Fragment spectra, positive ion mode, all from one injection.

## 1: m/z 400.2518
351.1979 71
319.1709 41
211.1485 29 C16H19+
153.0735 28 C9H13S+
145.0682 57 C7H13OS+
135.0807 23 C9H11O+
133.1013 41 C10H13+
131.0860 23 C10H11+
125.0423 22 C7H9S+
121.0649 23 C8H9O+
119.0858 49 C9H11+
117.0699 25 C9H9+
115.0580 100 C6H11S+
113.0424 72 C6H9S+
107.0860 37 C8H11+
105.0704 27 C8H9+
95.0861 26 C7H11+
93.0705 38 C7H9+
91.0548 28 C7H7+
85.0112 23 C4H5S+
81.0706 33 C6H9+
79.0549 31 C6H7+
ID: Ion formula probably C21H38NO4S+. Eluted at 641 s.

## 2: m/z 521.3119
521.3142 100 C29H45O8+ (precursor)
201.1284 7 C14H17O+
189.1282 7 C13H17O+
187.1125 7 C13H15O+
173.0972 6 C12H13O+
171.1175 8 C13H15+
161.0971 7 C11H13O+
157.1019 7 C12H13+
149.0968 6 C10H13O+
147.1177 8 C11H15+
145.1018 8 C11H13+
133.1014 11 C10H13+
123.0806 9 C8H11O+
121.1013 10 C9H13+
119.0859 11 C9H11+
109.1019 9 C8H13+
109.0653 6 C7H9O+
107.0858 15 C8H11+
105.0706 8 C8H9+
95.0860 10 C7H11+
93.0707 9 C7H9+
81.0705 10 C6H9+
ID: Ion formula probably C29H45O8+. Eluted at 609 s.

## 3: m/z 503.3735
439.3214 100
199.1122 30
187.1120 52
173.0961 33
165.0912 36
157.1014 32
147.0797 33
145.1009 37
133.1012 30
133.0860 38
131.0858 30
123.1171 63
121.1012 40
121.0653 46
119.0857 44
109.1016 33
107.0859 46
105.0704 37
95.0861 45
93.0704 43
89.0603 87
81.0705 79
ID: Low-mass fragments fit 173.0961 C12H13O+, 157.1014 C12H13+, 133.1012 C10H13+, 133.0860 C6H13O3+, 131.0858 C10H11+, 123.1171 C9H15+, 121.1012 C9H13+, 121.0653 C8H9O+, 119.0857 C9H11+, 109.1016 C8H13+, 107.0859 C8H11+, 105.0704 C8H9+, 95.0861 C7H11+, 93.0704 C7H9+, 89.0603 C4H9O2+, 81.0705 C6H9+. Commonly read as 133.0860 (polyethylene glycol unit), 89.0603 (polyethylene glycol unit), though other structures fit. No confident formula. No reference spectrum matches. Eluted at 644 s.

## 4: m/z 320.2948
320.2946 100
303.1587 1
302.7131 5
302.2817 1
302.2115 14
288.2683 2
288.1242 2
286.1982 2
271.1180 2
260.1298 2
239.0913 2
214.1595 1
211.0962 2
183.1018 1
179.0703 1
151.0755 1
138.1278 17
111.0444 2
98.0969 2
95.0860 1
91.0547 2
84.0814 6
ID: Ion C21H38NO+, likely [M+H]+ of C21H37NO; structure open. Eluted at 459 s.

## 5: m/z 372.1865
372.1905 22 C14H30NO10+ (precursor)
355.1433 22
355.0985 20
337.1297 34
337.0921 29
323.1344 41 C13H23O9+
319.1181 28
309.0981 19
255.0847 31
223.0602 27
195.0652 23 C10H11O4+
163.0389 20 C9H7O3+
155.0340 40 C7H7O4+
139.0390 25 C7H7O3+
129.0550 20 C6H9O3+
127.0393 100 C6H7O3+
121.0287 20 C7H5O2+
111.0446 25 C6H7O2+
101.0602 85 C5H9O2+
99.0446 27 C5H7O2+
97.0289 32 C5H5O2+
87.0447 35 C4H7O2+
ID: Ion C14H30NO10+, likely [M+NH4]+ of C14H26O10; structure open. Eluted at 166 s.

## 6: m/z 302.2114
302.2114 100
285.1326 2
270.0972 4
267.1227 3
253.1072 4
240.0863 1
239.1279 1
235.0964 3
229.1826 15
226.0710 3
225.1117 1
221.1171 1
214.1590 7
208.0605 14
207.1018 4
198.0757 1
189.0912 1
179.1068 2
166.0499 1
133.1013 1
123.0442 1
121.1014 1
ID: Low-mass fragments fit 133.1013 C10H13+, 123.0442 C7H7O2+, 121.1014 C9H13+. No confident formula. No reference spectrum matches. Eluted at 313 s.

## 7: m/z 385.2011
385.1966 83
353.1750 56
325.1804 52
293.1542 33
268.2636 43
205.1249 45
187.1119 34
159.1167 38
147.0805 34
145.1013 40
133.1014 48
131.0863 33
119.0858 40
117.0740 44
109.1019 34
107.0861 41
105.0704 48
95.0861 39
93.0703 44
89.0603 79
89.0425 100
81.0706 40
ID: Mass differences fit CH4O to 353.1750, C2H4O2 to 325.1804. Low-mass fragments fit 147.0805 C10H11O+, 145.1013 C11H13+, 133.1014 C10H13+, 131.0863 C10H11+, 119.0858 C9H11+, 109.1019 C8H13+, 107.0861 C8H11+, 105.0704 C8H9+, 95.0861 C7H11+, 93.0703 C7H9+, 89.0603 C4H9O2+, 81.0706 C6H9+. Commonly read as 89.0603 (polyethylene glycol unit), though other structures fit. No confident formula. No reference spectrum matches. Eluted at 618 s.

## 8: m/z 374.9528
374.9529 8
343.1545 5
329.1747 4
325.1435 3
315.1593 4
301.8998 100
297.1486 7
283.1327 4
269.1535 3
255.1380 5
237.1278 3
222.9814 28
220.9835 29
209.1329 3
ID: Ion formula probably C13H15Br2N2O+. The selected precursor is its M+2 isotope peak. Eluted at 537 s.

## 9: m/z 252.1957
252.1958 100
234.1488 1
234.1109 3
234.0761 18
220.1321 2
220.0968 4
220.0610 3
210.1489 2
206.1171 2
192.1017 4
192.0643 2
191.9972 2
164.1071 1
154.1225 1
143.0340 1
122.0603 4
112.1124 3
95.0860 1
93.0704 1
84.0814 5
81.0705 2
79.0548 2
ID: Ion formula probably C15H26NO2+. Eluted at 260 s.

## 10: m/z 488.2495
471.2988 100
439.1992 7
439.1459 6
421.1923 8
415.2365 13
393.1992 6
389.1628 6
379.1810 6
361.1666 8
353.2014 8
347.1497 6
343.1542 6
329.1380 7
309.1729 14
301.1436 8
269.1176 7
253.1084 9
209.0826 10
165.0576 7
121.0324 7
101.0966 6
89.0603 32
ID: Low-mass fragments fit 101.0966 C6H13O+, 89.0603 C4H9O2+. Commonly read as 89.0603 (polyethylene glycol unit), though other structures fit. No confident formula. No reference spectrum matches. Eluted at 516 s.

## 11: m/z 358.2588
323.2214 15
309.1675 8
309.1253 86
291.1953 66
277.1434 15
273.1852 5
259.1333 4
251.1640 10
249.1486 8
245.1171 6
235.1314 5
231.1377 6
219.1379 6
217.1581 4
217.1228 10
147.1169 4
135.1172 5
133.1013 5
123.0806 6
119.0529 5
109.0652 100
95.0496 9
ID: Ion formula probably C19H36NO5+. Eluted at 592 s.

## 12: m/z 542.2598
510.2627 19
504.3315 30
493.2122 26
475.1933 24
461.1843 22
447.2022 22 C24H31O8+
443.1714 23 C24H27O8+
433.1891 23
415.1775 24 C23H27O7+
383.1478 21
323.1273 22
309.1478 19
299.1273 22
219.1006 20
167.0705 26 C9H11O3+
123.0808 21 C8H11O+
119.0858 20 C9H11+
110.0968 100
109.0650 20 C7H9O+
107.0859 21 C8H11+
95.0497 20 C6H7O+
93.0705 24 C7H9+
ID: Ion formula probably C26H40NO11+. Eluted at 528 s.

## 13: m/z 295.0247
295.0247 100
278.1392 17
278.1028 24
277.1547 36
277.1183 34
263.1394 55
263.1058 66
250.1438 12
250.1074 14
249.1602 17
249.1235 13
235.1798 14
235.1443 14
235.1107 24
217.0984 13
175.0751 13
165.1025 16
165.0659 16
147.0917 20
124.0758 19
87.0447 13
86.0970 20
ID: Low-mass fragments fit 87.0447 C4H7O2+, 86.0970 C5H12N+. Commonly read as 86.0970 (leucine or isoleucine immonium), though other structures fit. No confident formula. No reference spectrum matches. Eluted at 225 s.

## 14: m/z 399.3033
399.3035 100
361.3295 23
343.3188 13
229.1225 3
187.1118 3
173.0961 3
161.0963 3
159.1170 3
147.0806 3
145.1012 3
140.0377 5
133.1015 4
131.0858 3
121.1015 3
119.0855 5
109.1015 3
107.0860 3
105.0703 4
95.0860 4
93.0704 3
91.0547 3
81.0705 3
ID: Low-mass fragments fit 161.0963 C11H13O+, 159.1170 C12H15+, 147.0806 C10H11O+, 145.1012 C11H13+, 133.1015 C10H13+, 131.0858 C10H11+, 121.1015 C9H13+, 119.0855 C9H11+, 109.1015 C8H13+, 107.0860 C8H11+, 105.0703 C8H9+, 95.0860 C7H11+, 93.0704 C7H9+, 91.0547 C7H7+, 81.0705 C6H9+. No confident formula. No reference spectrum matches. Eluted at 591 s.

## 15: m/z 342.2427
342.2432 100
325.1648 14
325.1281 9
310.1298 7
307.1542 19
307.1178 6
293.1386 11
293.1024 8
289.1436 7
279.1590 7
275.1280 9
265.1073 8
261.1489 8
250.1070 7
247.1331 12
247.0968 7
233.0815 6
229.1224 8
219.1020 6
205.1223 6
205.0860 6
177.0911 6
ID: Ion formula probably C22H32NO2+. Eluted at 394 s.

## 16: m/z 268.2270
268.2271 100 C16H30NO2+ (precursor)
251.1852 8
251.1285 1
236.1263 1
236.0914 3
233.1170 1
208.0964 3
195.1227 2
177.1120 1
176.0699 1
148.0753 1
145.1224 2 C8H17O2+
134.0599 1
133.0860 4
101.0965 1 C6H13O+
89.0602 12
84.0814 19 C5H10N+
ID: Ion formula probably C16H30NO2+. Eluted at 340 s.

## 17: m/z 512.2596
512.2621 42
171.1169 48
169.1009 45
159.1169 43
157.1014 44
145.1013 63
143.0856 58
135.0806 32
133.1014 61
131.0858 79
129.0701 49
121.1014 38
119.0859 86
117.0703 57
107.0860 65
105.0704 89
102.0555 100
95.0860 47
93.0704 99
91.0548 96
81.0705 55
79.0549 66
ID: Low-mass fragments fit 171.1169 C13H15+, 159.1169 C12H15+, 157.1014 C12H13+, 145.1013 C11H13+, 143.0856 C11H11+, 135.0806 C9H11O+, 133.1014 C10H13+, 131.0858 C10H11+, 129.0701 C10H9+, 121.1014 C9H13+, 119.0859 C9H11+, 117.0703 C9H9+, 107.0860 C8H11+, 105.0704 C8H9+, 102.0555 C4H8NO2+, 95.0860 C7H11+, 93.0704 C7H9+, 91.0548 C7H7+, 81.0705 C6H9+, 79.0549 C6H7+. Commonly read as 91.0548 (benzyl or tropylium), though other structures fit. Tentative formulas, best first: C24H38N3O9+ (96% of fragment height). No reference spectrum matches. Eluted at 599 s.

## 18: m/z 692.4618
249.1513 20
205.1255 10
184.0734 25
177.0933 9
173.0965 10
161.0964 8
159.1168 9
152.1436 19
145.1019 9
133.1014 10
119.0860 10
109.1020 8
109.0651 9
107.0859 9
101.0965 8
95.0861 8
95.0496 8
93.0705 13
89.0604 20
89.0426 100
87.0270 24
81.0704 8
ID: Low-mass fragments fit 152.1436 C10H18N+, 145.1019 C11H13+, 133.1014 C10H13+, 119.0860 C9H11+, 109.1020 C8H13+, 109.0651 C7H9O+, 107.0859 C8H11+, 101.0965 C6H13O+, 95.0861 C7H11+, 95.0496 C6H7O+, 93.0705 C7H9+, 89.0604 C4H9O2+, 81.0704 C6H9+. Commonly read as 89.0604 (polyethylene glycol unit), though other structures fit. No confident formula. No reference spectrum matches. Eluted at 601 s.

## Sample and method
Source given for the study: environmental samples
Instrument: Q Exactive
Material: seawater dissolved organic matter
Extract: solid-phase extraction, PPL cartridge
Setting: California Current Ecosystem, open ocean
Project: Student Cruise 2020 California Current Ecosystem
